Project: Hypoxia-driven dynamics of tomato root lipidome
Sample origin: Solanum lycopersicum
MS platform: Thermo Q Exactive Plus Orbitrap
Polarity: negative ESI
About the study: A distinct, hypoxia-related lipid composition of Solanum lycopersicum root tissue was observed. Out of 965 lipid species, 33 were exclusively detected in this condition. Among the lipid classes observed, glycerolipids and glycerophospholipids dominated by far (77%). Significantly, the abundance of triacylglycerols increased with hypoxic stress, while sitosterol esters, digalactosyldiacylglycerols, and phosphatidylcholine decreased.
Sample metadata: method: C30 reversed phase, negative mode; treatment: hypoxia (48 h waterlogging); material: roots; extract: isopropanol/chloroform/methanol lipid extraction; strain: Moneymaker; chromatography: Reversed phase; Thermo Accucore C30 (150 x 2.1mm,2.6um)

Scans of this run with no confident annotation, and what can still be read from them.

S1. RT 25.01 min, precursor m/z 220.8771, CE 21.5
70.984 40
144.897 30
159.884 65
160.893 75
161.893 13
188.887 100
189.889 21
Likely inorganic or metal-containing ion. Confidence 0.80.

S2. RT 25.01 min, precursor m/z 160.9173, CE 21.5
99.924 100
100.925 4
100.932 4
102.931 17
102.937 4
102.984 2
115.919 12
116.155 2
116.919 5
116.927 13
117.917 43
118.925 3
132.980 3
Likely inorganic or metal-containing ion. Confidence 0.80. The spectrum may be mixed.

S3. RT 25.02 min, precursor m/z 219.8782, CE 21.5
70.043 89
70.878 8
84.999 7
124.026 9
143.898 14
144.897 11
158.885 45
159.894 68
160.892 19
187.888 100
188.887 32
Likely inorganic or metal-containing ion. Confidence 0.80.

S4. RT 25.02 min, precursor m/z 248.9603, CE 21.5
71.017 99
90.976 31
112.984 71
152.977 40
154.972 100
Likely inorganic or metal-containing ion. Confidence 0.65.

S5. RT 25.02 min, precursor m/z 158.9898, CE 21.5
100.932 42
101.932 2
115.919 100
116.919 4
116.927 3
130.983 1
Likely inorganic or metal-containing ion. Confidence 0.80. The spectrum may be mixed.

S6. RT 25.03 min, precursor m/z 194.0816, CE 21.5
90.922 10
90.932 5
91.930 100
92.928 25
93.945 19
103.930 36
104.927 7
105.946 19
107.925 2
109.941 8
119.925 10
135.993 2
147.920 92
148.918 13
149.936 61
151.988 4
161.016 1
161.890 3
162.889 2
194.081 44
Likely inorganic or metal-containing ion. Confidence 0.80. The spectrum may be mixed.

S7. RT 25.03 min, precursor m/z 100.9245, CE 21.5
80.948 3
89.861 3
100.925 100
Likely inorganic or metal-containing ion. A better scan would help confirm this. Confidence 0.77. The spectrum may be mixed.

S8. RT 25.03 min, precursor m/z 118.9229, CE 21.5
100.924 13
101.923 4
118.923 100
Likely inorganic or metal-containing ion. A better scan would help confirm this. Confidence 0.78. The spectrum may be mixed.

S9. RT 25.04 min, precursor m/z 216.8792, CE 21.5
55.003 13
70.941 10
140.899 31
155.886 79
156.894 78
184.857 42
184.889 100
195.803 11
Likely inorganic or metal-containing ion. Confidence 0.80.

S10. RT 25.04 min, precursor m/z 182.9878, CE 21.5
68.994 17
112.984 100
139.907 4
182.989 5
Likely inorganic or metal-containing ion. A better scan would help confirm this. Confidence 0.78.

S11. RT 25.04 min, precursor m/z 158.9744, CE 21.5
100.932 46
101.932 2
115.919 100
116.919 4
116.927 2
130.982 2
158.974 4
Likely inorganic or metal-containing ion. Confidence 0.80.

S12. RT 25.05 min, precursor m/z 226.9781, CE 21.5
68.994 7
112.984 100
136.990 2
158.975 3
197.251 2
Likely inorganic or metal-containing ion. A better scan would help confirm this. Confidence 0.78.

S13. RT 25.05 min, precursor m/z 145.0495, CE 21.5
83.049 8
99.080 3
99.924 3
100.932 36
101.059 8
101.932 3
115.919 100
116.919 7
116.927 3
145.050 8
Likely inorganic or metal-containing ion. Confidence 0.80. The spectrum may be mixed.

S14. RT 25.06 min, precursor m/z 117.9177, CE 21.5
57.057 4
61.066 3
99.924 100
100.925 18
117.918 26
Likely inorganic or metal-containing ion. A better scan would help confirm this. Confidence 0.78. The spectrum may be mixed.

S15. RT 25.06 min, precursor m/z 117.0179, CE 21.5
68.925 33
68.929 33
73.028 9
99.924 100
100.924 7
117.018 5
Likely inorganic or metal-containing ion. Confidence 0.80. The spectrum may be mixed.
